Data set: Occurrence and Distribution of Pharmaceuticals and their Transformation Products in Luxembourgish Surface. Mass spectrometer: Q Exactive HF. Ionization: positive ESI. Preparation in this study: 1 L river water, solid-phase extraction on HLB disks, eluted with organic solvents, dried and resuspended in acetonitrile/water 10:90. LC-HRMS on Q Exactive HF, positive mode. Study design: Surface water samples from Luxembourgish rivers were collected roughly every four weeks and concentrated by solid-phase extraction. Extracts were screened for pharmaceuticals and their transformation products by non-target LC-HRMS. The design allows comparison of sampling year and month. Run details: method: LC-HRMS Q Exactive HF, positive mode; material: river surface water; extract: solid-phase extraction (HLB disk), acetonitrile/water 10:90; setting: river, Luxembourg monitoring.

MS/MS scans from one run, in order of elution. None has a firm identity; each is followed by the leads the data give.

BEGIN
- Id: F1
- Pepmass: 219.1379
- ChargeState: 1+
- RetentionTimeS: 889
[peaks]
131.0857 : 0.115 <C10H11+ (loss of C4H8O2)>
144.9978 : 0.177
145.1013 : 0.183 <C11H13+ (loss of C3H6O2)>
159.0134 : 0.656
159.1171 : 0.329 <C12H15+ (loss of C2H4O2)>
161.0963 : 0.105 <C11H13O+ (loss of C3H6O)>
173.0291 : 0.116
173.0965 : 0.135 <C12H13O+ (loss of C2H6O)>
173.1328 : 0.258 <C13H17+ (loss of CH2O2)>
177.0912 : 0.094 <C11H13O2+ (loss of C3H6)>
177.1275 : 0.135 <C12H17O+ (loss of C2H2O)>
201.0915 : 0.289
201.1277 : 0.237 <C14H17O+ (loss of H2O)>
219.1382 : 1.000 <C14H19O2+ precursor>
END
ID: Ion formula C14H19O2+; adduct and structure open. Confidence 1.00.

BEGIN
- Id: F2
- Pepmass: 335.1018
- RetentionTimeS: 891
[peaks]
105.0701 : 0.051 <C8H9+>
125.0001 : 1.000 <C2H6O4P+>
141.0911 : 0.042 <C8H13O2+>
153.0314 : 0.788 <C4H10O4P+>
173.0715 : 0.037
174.1282 : 0.038
181.0628 : 0.424 <C6H14O4P+>
192.1020 : 0.043
210.1128 : 0.072
217.1336 : 0.033
271.1696 : 0.046
289.1799 : 0.040
299.1645 : 0.049
317.1727 : 0.071
END
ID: Tentatively 2-diethoxyphosphoryloxyethyl diethyl phosphate, CCOP(=O)(OCC)OCCOP(=O)(OCC)OCC (C10H24O8P2, [M+H]+). Confidence 0.67.
Ranked candidates for C10H24O8P2 [M+H]+: 2-diethoxyphosphoryloxyethyl diethyl phosphate, CCOP(=O)(OCC)OCCOP(=O)(OCC)OCC: 0.67 | other: 0.33

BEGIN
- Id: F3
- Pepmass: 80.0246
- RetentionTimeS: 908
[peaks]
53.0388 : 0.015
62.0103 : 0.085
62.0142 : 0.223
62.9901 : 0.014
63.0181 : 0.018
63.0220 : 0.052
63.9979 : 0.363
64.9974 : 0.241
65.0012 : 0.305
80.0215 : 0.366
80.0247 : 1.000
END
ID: Ion formula C2H7OS+; adduct and structure open. The selected precursor is its M+1 isotope peak.

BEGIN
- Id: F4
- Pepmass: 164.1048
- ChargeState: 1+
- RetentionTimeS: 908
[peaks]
93.0702 : 0.022 <C7H9+ (loss of C3H5NO)>
108.0891 : 0.029
121.1016 : 0.029 <C9H13+ (loss of HNCO)>
122.0603 : 0.030 <C7H8NO+ (loss of C3H6)>
122.1049 : 0.032
132.0448 : 0.034
136.0759 : 0.140 <C8H10NO+ (loss of C2H4)>
136.1126 : 0.028 <C9H14N+ (loss of CO)>
136.1205 : 0.026
146.0606 : 0.028
146.0685 : 0.030
146.0970 : 0.025 <C10H12N+ (loss of H2O)>
146.1049 : 0.032
164.1075 : 1.000 <C10H14NO+ precursor>
END
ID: C10H14NO+; most likely C10H13NO as [M+H]+. No structure assigned. Confidence 0.83.

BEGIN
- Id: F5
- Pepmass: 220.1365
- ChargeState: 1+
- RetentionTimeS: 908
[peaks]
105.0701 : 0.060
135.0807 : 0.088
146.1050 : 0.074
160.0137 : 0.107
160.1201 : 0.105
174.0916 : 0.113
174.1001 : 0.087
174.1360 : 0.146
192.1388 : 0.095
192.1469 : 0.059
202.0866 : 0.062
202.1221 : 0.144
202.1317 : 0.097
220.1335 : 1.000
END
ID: Not annotated.

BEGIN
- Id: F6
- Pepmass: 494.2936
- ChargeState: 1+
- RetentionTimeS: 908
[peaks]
89.0599 : 0.028
396.3266 : 0.369 <C27H42NO+ (loss of H2O4S)>
414.3372 : 1.000 <C27H44NO2+ (loss of SO3)>
494.2986 : 0.233 <C27H44NO5S+ precursor>
END
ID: Tentative composition C27H44NO5S+. Confidence 0.74.

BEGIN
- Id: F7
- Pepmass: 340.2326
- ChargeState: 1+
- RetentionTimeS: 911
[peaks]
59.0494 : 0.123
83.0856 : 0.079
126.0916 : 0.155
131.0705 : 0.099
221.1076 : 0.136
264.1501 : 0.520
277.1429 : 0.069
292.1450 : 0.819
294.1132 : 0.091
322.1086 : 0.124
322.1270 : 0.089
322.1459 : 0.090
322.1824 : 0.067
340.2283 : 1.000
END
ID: Small ions: 131.0705 C6H11O3+, 126.0916 C7H12NO+, 83.0856 C6H11+, 59.0494 C3H7O+.

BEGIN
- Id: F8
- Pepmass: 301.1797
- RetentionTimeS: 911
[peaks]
97.0650 : 0.241 <C6H9O+>
121.0651 : 0.706 <C8H9O+>
135.0807 : 0.295 <C9H11O+>
147.0807 : 0.334 <C10H11O+>
148.0759 : 1.000
149.0963 : 0.308 <C10H13O+>
173.0964 : 0.304 <C12H13O+>
187.1122 : 0.196 <C13H15O+>
229.1414 : 0.715
255.1385 : 0.206 <C17H19O2+ (loss of C2H6O)>
265.1588 : 0.278 <C19H21O+ (loss of 2 H2O)>
283.1318 : 0.229
283.1693 : 0.835 <C19H23O2+ (loss of H2O)>
301.1803 : 0.911 <C19H25O3+ precursor>
END
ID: Ion formula C19H25O3+; adduct and structure open. Confidence 1.00.

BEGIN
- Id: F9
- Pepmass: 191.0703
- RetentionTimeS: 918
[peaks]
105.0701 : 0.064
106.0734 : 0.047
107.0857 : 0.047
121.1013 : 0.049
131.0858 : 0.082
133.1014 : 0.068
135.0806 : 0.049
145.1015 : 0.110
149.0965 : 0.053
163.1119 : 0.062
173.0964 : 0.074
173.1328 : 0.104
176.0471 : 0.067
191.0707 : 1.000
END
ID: Tentative composition C11H11O3+.

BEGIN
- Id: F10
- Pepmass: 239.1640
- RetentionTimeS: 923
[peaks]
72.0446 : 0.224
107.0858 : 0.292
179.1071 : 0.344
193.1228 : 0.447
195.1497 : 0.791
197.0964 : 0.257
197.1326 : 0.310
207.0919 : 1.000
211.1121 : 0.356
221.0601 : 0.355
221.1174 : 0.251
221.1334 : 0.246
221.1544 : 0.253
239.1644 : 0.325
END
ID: Tentative composition C14H23O3+.

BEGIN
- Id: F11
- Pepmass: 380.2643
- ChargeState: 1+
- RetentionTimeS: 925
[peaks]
57.0338 : 0.064 <C3H5O+>
59.0494 : 0.022
69.0701 : 0.047 <C5H9+>
70.0654 : 0.051
87.0807 : 0.032
97.0650 : 0.144 <C6H9O+>
115.0756 : 1.000 <C6H11O2+>
130.0866 : 0.065
282.2069 : 0.022
317.0848 : 0.050
363.0897 : 0.031
END
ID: C18H38NO7+; most likely C18H34O7 as [M+NH4]+. No structure assigned. Confidence 0.85.

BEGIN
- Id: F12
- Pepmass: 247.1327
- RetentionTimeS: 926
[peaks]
137.0599 : 0.239 <C8H9O2+>
137.0963 : 0.220 <C9H13O+>
145.1013 : 0.140 <C11H13+>
159.1171 : 0.145 <C12H15+ (loss of C3H4O3)>
163.0392 : 0.182 <C9H7O3+ (loss of C6H12)>
163.0754 : 0.166 <C10H11O2+ (loss of C5H8O)>
173.0963 : 0.137 <C12H13O+ (loss of C3H6O2)>
187.1120 : 0.244 <C13H15O+ (loss of C2H4O2)>
187.1483 : 0.383
201.1277 : 0.292 <C14H17O+ (loss of CH2O2)>
205.1590 : 0.398
229.1232 : 0.289 <C15H17O2+ (loss of H2O)>
229.1589 : 0.267
247.1325 : 1.000 <C15H19O3+ precursor>
END
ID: Ion formula C15H19O3+; adduct and structure open. Confidence 0.99.

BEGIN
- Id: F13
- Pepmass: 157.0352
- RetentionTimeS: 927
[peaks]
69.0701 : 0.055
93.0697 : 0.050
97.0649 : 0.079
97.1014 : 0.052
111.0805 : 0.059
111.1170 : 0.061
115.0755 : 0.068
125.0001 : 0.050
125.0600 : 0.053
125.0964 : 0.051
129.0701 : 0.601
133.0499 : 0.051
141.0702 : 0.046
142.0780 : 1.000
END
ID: Tentative composition C4H13O2S2+. This ion alone may not settle the call.

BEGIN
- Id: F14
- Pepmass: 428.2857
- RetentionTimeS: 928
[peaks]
59.0494 : 1.000 <C3H7O+>
89.0599 : 0.559 <C4H9O2+>
103.0392 : 0.886 <C4H7O3+>
103.0756 : 0.203 <C5H11O2+>
117.0548 : 0.799 <C5H9O3+>
120.0446 : 0.223
131.0705 : 0.404 <C6H11O3+>
146.0603 : 0.620
163.0867 : 0.461
249.0662 : 0.266
266.0925 : 0.721
351.1000 : 0.200
376.1082 : 0.292
394.1187 : 0.204
END
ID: Ion formula C19H42NO9+; adduct and structure open. Likely class: Carboxylic acids and derivatives. This scan alone may not settle the call. Confidence 0.91.

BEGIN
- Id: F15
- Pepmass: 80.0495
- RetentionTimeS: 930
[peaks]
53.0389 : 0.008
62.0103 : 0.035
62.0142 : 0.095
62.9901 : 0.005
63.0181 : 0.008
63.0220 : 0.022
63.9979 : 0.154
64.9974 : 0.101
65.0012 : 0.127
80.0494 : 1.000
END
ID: Tentative composition C5H6N+.
